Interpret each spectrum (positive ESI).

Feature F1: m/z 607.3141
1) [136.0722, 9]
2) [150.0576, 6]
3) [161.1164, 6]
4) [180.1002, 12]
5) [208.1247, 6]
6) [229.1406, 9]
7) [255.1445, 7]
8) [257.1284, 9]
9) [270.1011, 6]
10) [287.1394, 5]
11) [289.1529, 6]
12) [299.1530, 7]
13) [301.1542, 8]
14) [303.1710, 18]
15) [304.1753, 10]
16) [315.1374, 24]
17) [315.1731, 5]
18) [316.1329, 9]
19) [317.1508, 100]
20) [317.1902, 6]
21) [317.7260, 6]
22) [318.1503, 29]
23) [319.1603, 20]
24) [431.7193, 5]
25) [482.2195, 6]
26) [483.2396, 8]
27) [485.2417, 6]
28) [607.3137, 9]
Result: Ion C33H43N4O7+, likely [M+H]+ of C33H42N4O7; structure open. Class: Tetrapyrroles and derivatives. This scan alone may not settle the call. Estimated probability 0.83. Retention 3.0 min.
Annotated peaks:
136.0722 = C3H10N3O3+
161.1164 = C8H17O3+
257.1284 = C15H17N2O2+
270.1011 = C18H12N3+
287.1394 = C16H19N2O3+
289.1529 = C16H21N2O3+
299.1530 = C21H19N2+
301.1542 = C17H21N2O3+
303.1710 = C17H23N2O3+
304.1753 = C14H26NO6+
315.1374 = C22H19O2+
315.1731 = C23H23O+
316.1329 = C21H18NO2+
317.1508 = C17H21N2O4+
317.1902 = C23H25O+
318.1503 = C21H20NO2+
319.1603 = C12H23N4O6+
607.3137 = precursor

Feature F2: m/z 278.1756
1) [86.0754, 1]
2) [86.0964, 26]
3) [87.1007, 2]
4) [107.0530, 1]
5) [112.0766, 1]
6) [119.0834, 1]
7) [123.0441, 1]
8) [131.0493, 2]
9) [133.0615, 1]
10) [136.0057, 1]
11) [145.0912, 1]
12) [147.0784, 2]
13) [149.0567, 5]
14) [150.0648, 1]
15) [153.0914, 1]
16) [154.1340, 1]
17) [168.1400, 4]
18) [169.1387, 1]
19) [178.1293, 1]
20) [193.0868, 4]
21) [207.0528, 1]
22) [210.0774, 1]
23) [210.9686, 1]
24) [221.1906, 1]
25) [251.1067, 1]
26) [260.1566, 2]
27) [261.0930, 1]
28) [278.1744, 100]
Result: Ion C16H24NO3+, likely [M+H]+ of C16H23NO3; structure open. This scan alone may not settle the call. Estimated probability 0.76. Retention 3.0 min.
Annotated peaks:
86.0964 = C5H12N+ loss of C11H12O3
112.0766 = C6H10NO+ loss of C10H14O2
123.0441 = C7H7O2+ loss of C9H17NO
131.0493 = C9H7O+ loss of C7H17NO2
193.0868 = C11H13O3+ loss of C5H11N
278.1744 = precursor

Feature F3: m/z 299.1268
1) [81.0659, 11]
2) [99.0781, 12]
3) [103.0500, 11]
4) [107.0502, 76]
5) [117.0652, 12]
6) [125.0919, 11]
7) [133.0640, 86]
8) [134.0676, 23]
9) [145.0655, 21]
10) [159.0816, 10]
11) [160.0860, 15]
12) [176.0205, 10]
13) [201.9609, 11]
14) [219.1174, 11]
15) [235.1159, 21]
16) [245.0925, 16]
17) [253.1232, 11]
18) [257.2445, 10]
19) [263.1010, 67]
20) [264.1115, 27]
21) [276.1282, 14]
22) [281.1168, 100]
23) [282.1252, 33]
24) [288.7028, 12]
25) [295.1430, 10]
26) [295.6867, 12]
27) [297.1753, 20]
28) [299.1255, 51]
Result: Tentatively Enterolactone, O=C1OCC(Cc2cccc(O)c2)C1Cc1cccc(O)c1 (C18H18O4, [M+H]+). Retention 3.1 min.

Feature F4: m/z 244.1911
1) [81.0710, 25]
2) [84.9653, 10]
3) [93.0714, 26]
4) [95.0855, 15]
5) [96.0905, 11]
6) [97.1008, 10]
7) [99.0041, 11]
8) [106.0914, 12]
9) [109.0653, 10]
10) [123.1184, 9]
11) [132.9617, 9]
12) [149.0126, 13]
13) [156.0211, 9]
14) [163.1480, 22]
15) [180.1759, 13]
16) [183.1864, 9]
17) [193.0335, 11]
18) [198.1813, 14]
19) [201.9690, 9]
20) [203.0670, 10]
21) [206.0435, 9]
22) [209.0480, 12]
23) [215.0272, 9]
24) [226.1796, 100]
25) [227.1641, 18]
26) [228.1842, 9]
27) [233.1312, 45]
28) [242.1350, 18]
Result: Ion C13H26NO3+, likely [M+H]+ of C13H25NO3; structure open. Retention 3.1 min.

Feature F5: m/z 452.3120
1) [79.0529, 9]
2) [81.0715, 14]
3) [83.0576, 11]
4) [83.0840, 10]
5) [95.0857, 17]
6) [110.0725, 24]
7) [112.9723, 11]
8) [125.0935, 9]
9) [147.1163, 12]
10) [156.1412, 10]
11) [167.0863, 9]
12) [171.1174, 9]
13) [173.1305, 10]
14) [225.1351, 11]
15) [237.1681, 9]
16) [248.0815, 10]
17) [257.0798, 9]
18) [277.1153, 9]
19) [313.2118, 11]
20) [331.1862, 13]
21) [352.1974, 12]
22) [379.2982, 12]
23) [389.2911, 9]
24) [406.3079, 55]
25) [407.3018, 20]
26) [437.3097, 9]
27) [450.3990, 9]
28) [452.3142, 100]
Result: Precursor loses CH2O2 to 406.3079. Small ions: 171.1174 C13H15+, 147.1163 C11H15+, 95.0857 C7H11+. Ranked ion formulas (unconfirmed): C24H42N3O5+ 0.33. Retention 3.1 min.

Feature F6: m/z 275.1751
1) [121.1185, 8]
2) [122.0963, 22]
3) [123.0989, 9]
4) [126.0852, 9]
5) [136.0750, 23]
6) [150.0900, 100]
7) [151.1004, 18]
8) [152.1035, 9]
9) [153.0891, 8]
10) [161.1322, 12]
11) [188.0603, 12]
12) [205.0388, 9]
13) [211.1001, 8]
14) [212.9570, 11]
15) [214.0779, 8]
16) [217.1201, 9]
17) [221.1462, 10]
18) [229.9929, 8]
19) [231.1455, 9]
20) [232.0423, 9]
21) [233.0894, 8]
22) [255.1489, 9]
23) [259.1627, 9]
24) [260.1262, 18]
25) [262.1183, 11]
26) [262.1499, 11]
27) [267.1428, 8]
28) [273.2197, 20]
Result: Tentative composition C16H23N2O2+. Retention 3.1 min.

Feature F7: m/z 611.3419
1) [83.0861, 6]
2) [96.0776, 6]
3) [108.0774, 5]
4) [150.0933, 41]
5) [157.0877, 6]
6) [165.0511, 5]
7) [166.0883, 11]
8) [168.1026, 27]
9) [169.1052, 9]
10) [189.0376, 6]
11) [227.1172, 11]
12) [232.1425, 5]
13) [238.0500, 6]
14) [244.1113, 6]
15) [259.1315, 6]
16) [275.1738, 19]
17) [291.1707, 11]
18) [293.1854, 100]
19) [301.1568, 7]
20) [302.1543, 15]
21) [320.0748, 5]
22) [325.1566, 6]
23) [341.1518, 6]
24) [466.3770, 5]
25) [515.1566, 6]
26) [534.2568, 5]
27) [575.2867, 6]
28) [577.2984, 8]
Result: Ion C33H47N4O7+, likely [M+H]+ of C33H46N4O7; structure open. This scan alone may not settle the call. Estimated probability 0.74. Retention 3.2 min.
Annotated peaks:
83.0861 = C6H11+
165.0511 = C4H9N2O5+
168.1026 = C9H14NO2+
227.1172 = C14H15N2O+
238.0500 = C14H8NO3+
244.1113 = C18H14N+
259.1315 = C16H19O3+
275.1738 = C16H23N2O2+
291.1707 = C16H23N2O3+
293.1854 = C16H25N2O3+
302.1543 = C21H20NO+
534.2568 = C30H36N3O6+ loss of C3H11NO
577.2984 = C32H41N4O6+ loss of CH6O

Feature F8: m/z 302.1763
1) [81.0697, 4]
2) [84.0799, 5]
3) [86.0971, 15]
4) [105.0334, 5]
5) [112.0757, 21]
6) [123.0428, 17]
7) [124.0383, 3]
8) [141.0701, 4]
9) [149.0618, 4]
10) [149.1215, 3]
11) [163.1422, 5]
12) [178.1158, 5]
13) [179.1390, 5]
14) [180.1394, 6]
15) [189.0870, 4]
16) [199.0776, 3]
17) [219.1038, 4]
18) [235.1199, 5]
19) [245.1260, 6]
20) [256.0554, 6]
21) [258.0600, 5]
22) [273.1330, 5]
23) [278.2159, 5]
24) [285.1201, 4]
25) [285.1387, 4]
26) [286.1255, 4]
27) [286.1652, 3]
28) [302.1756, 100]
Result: Tentative composition C18H24NO3+. Retention 3.2 min.
